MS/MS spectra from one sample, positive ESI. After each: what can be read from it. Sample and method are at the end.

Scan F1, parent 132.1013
58.0651/100 C3H8N+ (C3H6O2 lost)
132.1029/91 C6H14NO2+ (precursor)
73.0285/67 C3H5O2+ (C3H9N lost)
59.0726/51
60.0809/40 C3H10N+ (C3H4O2 lost)
79.0569/18
107.0461/16
61.0868/10
104.9687/7
106.0653/5
93.0690/5
72.9364/5
116.0445/4
77.0386/3
Identity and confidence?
Likely formula C6H13NO2 ([M+H]+, ion C6H14NO2+). It comes off at 58 s.
Ranked candidates for C6H13NO2 [M+H]+: Beta-alanine betaine, C[N+](C)(C)CCC(=O)[O-]: 55%; other: 45%

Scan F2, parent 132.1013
132.1009/100 C6H14NO2+ (precursor)
60.0798/98 C3H10N+ (C3H4O2 lost)
59.0722/88
58.0655/83 C3H8N+ (C3H6O2 lost)
73.0273/51 C3H5O2+ (C3H9N lost)
107.0477/21
91.0505/13
74.0587/10 C3H8NO+ (C3H6O lost)
84.0417/8
116.0668/8
118.0627/6
51.0214/6 C4H3+ (C2H11NO2 lost)
90.9034/6
63.0212/6 C5H3+ (CH11NO2 lost)
What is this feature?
Likely formula C6H13NO2 ([M+H]+, ion C6H14NO2+). It comes off at 61 s.
Ranked candidates for C6H13NO2 [M+H]+: Beta-alanine betaine, C[N+](C)(C)CCC(=O)[O-]: 54%; other: 46%

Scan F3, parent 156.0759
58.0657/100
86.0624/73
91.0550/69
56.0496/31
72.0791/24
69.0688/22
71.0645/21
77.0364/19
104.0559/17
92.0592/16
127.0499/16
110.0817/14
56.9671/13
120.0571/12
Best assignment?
Likely formula C6H9N3O2 ([M+H]+, ion C6H10N3O2+). It comes off at 78 s.

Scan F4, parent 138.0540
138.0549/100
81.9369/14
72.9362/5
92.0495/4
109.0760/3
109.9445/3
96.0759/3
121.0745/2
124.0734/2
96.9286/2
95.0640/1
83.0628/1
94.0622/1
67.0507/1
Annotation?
Ion formula C7H8NO2+; adduct and structure open. This scan alone may not settle the call. It comes off at 46 s.

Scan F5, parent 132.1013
58.0656/100 C3H8N+ (C3H6O2 lost)
59.0698/20
65.0362/12
51.0230/7 C4H3+ (C2H11NO2 lost)
73.0746/6
77.0403/6
80.0132/5
117.0672/5
53.0150/4
91.0552/4
Which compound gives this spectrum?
Ion formula C6H14NO2+; adduct and structure open. This scan alone may not settle the call. It comes off at 74 s.
Ranked candidates: Alanine betaine, CC(C(=O)[O-])[N+](C)(C)C as [M+H]+: 26%; (2-methoxy-2-oxoethyl)-trimethylazanium, COC(=O)C[N+](C)(C)C as [M]+: 5%; Beta-alanine betaine, C[N+](C)(C)CCC(=O)[O-] as [M+H]+: 4%; (3-hydroxy-2-oxopropyl)-trimethylazanium, C[N+](C)(C)CC(=O)CO as [M]+: 3%; other: 62%

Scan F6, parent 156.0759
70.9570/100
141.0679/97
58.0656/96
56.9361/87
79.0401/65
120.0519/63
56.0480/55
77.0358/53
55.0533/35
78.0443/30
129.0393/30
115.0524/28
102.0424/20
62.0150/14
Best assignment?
Ion formula probably C6H10N3O2+. This scan alone may not settle the call. It comes off at 78 s.

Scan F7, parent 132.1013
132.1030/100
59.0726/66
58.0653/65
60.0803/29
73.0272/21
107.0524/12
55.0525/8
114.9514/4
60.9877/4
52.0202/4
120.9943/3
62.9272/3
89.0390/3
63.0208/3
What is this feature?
Losses from the precursor: C3H9N to 73.0272. Ranked ion formulas (unconfirmed): C6H14NO2+, score 0.60. Assuming C6H14NO2+: main product ions: 73.0272 C3H5O2+, 60.0803 C3H10N+, 58.0653 C3H8N+, 55.0525 C4H7+. It comes off at 48 s.

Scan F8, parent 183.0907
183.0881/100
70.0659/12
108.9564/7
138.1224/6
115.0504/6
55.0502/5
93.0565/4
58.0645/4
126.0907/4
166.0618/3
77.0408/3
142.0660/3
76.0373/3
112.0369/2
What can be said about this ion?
Small ions: 58.0645 C3H8N+. It comes off at 70 s.

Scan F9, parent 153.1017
58.0655/100 C3H8N+ (C5H5NO lost)
68.0531/38
91.0575/33
69.0565/20
55.0197/20
55.0550/19 C4H7+ (C4H6N2O lost)
109.0756/18 C6H9N2+ (C2H4O lost)
96.0821/17 C6H10N+ (C2H3NO lost)
124.0749/17 C7H10NO+ (CH3N lost)
92.0538/15
56.9430/13
70.0650/12 C4H8N+ (C4H5NO lost)
54.0347/12 C3H4N+ (C5H9NO lost)
51.0233/11 C4H3+ (C4H10N2O lost)
Which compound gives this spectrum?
Ion formula probably C8H13N2O+. It comes off at 78 s.

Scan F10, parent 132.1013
59.0730/100
58.0646/68 C3H8N+ (C3H6O2 lost)
132.1018/44 C6H14NO2+ (precursor)
73.0289/30 C3H5O2+ (C3H9N lost)
60.0807/23 C3H10N+ (C3H4O2 lost)
107.0489/17
77.0360/15
89.0589/12 C4H9O2+ (C2H5N lost)
74.0291/9
80.0465/9
55.0183/8 C3H3O+ (C3H11NO lost)
93.0542/8
55.9362/5
80.0275/4
Which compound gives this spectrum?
Likely formula C6H13NO2 ([M+H]+, ion C6H14NO2+). It comes off at 52 s.
Ranked candidates for C6H13NO2 [M+H]+: Beta-alanine betaine, C[N+](C)(C)CCC(=O)[O-]: 55%; other: 45%

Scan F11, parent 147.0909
77.0378/100 C6H5+ (C3H6N2 lost)
91.0522/96
131.0612/86 C8H7N2+ (CH4 lost)
53.0376/81 C4H5+ (C5H6N2 lost)
79.0538/79 C6H7+ (C3H4N2 lost)
59.0640/78
90.0454/53
58.0652/48 C3H8N+ (C6H3N lost)
67.0275/41 C3H3N2+ (C6H8 lost)
130.9505/34
78.0396/28
88.9357/22
92.0481/21 C6H6N+ (C3H5N lost)
93.0671/16
Which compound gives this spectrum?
[M+H]+ of C9H10N2; a weak lead is Dimethylbenzimidazole, Cc1cc2nc[nH]c2cc1C or something close to it. It comes off at 59 s.
Ranked candidates for C9H10N2 [M+H]+: Dimethylbenzimidazole, Cc1cc2nc[nH]c2cc1C: 39%; 2-[1-(cyanomethyl)cyclopent-3-en-1-yl]acetonitrile, N#CCC1(CC#N)CC=CC1: 5%; other: 56%

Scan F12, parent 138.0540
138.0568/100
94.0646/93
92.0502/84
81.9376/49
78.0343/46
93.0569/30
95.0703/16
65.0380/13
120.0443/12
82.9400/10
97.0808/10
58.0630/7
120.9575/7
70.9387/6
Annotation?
Losses from the precursor: H2O to 120.0443, CO2 to 94.0646, C2H4O2 to 78.0343. Small ions: 78.0343 C5H4N+. It comes off at 46 s.

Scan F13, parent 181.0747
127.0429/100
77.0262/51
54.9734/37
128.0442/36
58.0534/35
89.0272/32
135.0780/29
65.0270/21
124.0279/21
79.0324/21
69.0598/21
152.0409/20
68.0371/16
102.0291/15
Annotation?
Ion formula C12H9N2+; adduct and structure open. This scan alone may not settle the call. It comes off at 65 s.

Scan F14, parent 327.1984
89.0590/100 C4H9O2+ (piece *CCOCCO)
133.0848/43 C6H13O3+ (piece *CCOCCOCCO)
90.0641/19
73.0666/7
87.0444/4 C4H7O2+
118.0868/4
96.0439/4
121.0979/3
298.1151/3
185.9347/3
212.9969/3
Identity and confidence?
[M+H]+ of C14H30O8, probably heptaethylene glycol, OCCOCCOCCOCCOCCOCCOCCO. This scan alone may not settle the call. It comes off at 52 s.
Ranked candidates for C14H30O8 [M+H]+: heptaethylene glycol, OCCOCCOCCOCCOCCOCCOCCO: 86%; other: 14%

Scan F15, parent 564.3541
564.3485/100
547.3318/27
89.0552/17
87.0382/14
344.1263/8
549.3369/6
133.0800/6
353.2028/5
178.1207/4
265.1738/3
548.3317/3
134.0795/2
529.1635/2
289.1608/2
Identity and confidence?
Losses from the precursor: NH3 to 547.3318. Small ions: 134.0795 C5H12NO3+. It comes off at 68 s.

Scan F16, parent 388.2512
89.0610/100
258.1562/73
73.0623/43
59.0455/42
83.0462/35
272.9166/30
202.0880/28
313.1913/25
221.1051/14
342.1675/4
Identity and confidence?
Ion formula C16H38NO9+; adduct and structure open. This scan alone may not settle the call. It comes off at 60 s.

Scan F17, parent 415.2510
89.0595/100 C4H9O2+ (piece *CCOCCO)
133.0860/40 C6H13O3+ (piece *CCOCCOCCO)
90.0640/20
131.0685/13 C6H11O3+
87.0463/10
91.0650/9
356.1656/7
415.2482/7 C18H39O10+ (precursor)
397.9673/6
371.1355/5
88.0457/5
353.2156/4
What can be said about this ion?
[M+H]+ of C18H38O10, probably Nonaethylene glycol, OCCOCCOCCOCCOCCOCCOCCOCCOCCO. It comes off at 63 s.
Ranked candidates for C18H38O10 [M+H]+: Nonaethylene glycol, OCCOCCOCCOCCOCCOCCOCCOCCOCCO: 74%; other: 26%

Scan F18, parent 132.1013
132.1027/100 C6H14NO2+ (precursor)
59.0734/67
73.0280/51 C3H5O2+ (C3H9N lost)
60.0800/49 C3H10N+ (C3H4O2 lost)
58.0652/30 C3H8N+ (C3H6O2 lost)
107.0486/19
79.0537/9 C6H7+ (2 H2O + NH3 lost)
89.0209/7
77.0373/7
63.9954/5
118.9227/5
74.0599/4 C3H8NO+ (C3H6O lost)
90.0482/4
114.9517/4
Which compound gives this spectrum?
Likely formula C6H13NO2 ([M+H]+, ion C6H14NO2+). It comes off at 54 s.
Ranked candidates for C6H13NO2 [M+H]+: Beta-alanine betaine, C[N+](C)(C)CCC(=O)[O-]: 55%; other: 45%

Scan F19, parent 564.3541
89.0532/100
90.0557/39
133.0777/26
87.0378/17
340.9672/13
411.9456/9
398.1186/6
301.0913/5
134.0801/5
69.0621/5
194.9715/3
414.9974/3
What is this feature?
Ion formula probably C24H54NO13+. This scan alone may not settle the call. Some main peaks are unassigned, so the spectrum may be mixed. It comes off at 68 s.

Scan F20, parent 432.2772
89.0600/100 C4H9O2+ (piece *CCOCCO)
87.0455/20
90.0606/7
126.0585/6
119.0198/6
133.0870/5 C6H13O3+ (piece *CCOCCOCCO)
91.0620/4
What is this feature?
[M+NH4]+ of C18H38O10, probably Nonaethylene glycol, OCCOCCOCCOCCOCCOCCOCCOCCOCCO. It comes off at 62 s.
Ranked candidates for C18H38O10 [M+NH4]+: Nonaethylene glycol, OCCOCCOCCOCCOCCOCCOCCOCCOCCO: 74%; other: 26%

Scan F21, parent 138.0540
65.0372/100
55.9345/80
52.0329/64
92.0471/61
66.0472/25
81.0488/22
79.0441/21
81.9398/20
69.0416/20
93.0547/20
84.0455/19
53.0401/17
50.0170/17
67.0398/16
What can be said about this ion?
Ion formula C7H8NO2+; adduct and structure open. This scan alone may not settle the call. Some main peaks are unassigned, so the spectrum may be mixed. It comes off at 55 s.

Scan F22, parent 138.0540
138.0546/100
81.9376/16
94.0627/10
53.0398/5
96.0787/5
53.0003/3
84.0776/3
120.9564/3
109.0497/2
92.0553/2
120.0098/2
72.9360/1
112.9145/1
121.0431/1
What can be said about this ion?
Ion formula probably C7H8NO2+. It comes off at 48 s.

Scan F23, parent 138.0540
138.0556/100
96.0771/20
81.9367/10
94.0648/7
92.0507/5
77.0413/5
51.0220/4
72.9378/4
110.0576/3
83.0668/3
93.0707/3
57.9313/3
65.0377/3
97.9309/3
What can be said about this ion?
Ion formula probably C7H8NO2+. It comes off at 54 s.

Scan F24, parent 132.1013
59.0721/100
132.1006/83 C6H14NO2+ (precursor)
73.0279/46 C3H5O2+ (C3H9N lost)
58.0643/45 C3H8N+ (C3H6O2 lost)
60.0806/24 C3H10N+ (C3H4O2 lost)
89.0375/14
81.0693/9
61.0784/8
60.0677/8
79.0532/6 C6H7+ (2 H2O + NH3 lost)
105.0684/6
104.1047/6
116.0738/5
107.0445/5
What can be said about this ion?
Likely formula C6H13NO2 ([M+H]+, ion C6H14NO2+). It comes off at 72 s.
Ranked candidates for C6H13NO2 [M+H]+: Beta-alanine betaine, C[N+](C)(C)CCC(=O)[O-]: 54%; other: 46%

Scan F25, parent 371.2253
89.0598/100 C4H9O2+ (piece *CCOCCO)
219.9900/18
73.0640/17 C4H9O+
137.0344/16
119.0931/14
101.0604/14 C5H9O2+
118.0833/13
133.0869/11 C6H13O3+ (piece *CCOCCOCCO)
220.1050/10
127.0307/9
261.0755/8
195.1094/8
276.1719/8
203.9364/5
Identity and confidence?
[M+H]+ of C16H34O9, probably Octaethylene glycol, OCCOCCOCCOCCOCCOCCOCCOCCO. This scan alone may not settle the call. It comes off at 58 s.
Ranked candidates for C16H34O9 [M+H]+: Octaethylene glycol, OCCOCCOCCOCCOCCOCCOCCOCCO: 83%; other: 17%

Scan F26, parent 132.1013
58.0647/100 C3H8N+ (C3H6O2 lost)
77.0370/13
59.0735/12
65.0364/9
92.0577/4
51.0235/4
Identity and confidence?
Likely formula C6H13NO2 ([M+H]+, ion C6H14NO2+). It comes off at 76 s.
Ranked candidates: Alanine betaine, CC(C(=O)[O-])[N+](C)(C)C as [M+H]+: 29%; (2-methoxy-2-oxoethyl)-trimethylazanium, COC(=O)C[N+](C)(C)C as [M]+: 7%; Beta-alanine betaine, C[N+](C)(C)CCC(=O)[O-] as [M+H]+: 4%; (3-hydroxy-2-oxopropyl)-trimethylazanium, C[N+](C)(C)CC(=O)CO as [M]+: 4%; other: 56%

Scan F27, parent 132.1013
58.0649/100 C3H8N+ dimethyliminium
132.1008/94 C6H14NO2+ (precursor)
73.0283/78 C3H5O2+ (C3H9N lost)
59.0739/51
60.0802/48 C3H10N+ protonated trimethylamine
77.0375/15
106.0418/14
107.0502/9
78.0193/9
116.0671/6
79.0558/6
94.0627/4
116.0331/4
90.9055/4
Best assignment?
Likely Beta-alanine betaine, C[N+](C)(C)CCC(=O)[O-] or a close isomer (C6H13NO2, [M+H]+). This scan alone may not settle the call. It comes off at 45 s.
Ranked candidates for C6H13NO2 [M+H]+: Beta-alanine betaine, C[N+](C)(C)CCC(=O)[O-]: 72%; other: 28%

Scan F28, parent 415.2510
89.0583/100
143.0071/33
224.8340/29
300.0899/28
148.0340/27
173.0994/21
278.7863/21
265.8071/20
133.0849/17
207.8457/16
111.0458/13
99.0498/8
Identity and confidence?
[M+H]+ of C18H38O10, probably Nonaethylene glycol, OCCOCCOCCOCCOCCOCCOCCOCCOCCO. Some main peaks are unassigned, so the spectrum may be mixed. It comes off at 63 s.

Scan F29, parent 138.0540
55.9341/100
92.0483/60 C6H6N+ (CH2O2 lost)
65.0387/58 C5H5+ (C2H3NO2 lost)
52.0309/49
93.0572/47
66.0337/43 C4H4N+ (C3H4O2 lost)
66.0446/42
78.0330/39 C5H4N+ (C2H4O2 lost)
106.0273/32 C6H4NO+ (CH4O lost)
79.0416/31
67.0533/28 C5H7+ (C2HNO2 lost)
94.0628/27
60.9553/27
80.0492/27 C5H6N+ (C2H2O2 lost)
Annotation?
Ion formula C7H8NO2+; adduct and structure open. It comes off at 44 s.

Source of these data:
Source: Antarctic bacteria
Acquired on: Agilent QTOF
Preparation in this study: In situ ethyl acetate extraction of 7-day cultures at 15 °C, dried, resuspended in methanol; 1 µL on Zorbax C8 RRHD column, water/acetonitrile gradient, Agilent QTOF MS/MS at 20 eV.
Medium: ISP4
Treatment: untreated control
Project: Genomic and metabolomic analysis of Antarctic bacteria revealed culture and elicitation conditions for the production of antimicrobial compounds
Tags: Metabolome, Antarctic, Bacteria
MassIVE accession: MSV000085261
